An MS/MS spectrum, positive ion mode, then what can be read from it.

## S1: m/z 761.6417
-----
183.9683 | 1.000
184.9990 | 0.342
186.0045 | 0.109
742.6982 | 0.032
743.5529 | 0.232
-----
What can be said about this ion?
Best ion formula, uncertain: C43H88N2O6P+. The selected precursor is its M+2 isotope peak. RT 1322 s.

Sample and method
Sample origin: Homo sapiens
Acquired on: LTQ Velos ETD
Study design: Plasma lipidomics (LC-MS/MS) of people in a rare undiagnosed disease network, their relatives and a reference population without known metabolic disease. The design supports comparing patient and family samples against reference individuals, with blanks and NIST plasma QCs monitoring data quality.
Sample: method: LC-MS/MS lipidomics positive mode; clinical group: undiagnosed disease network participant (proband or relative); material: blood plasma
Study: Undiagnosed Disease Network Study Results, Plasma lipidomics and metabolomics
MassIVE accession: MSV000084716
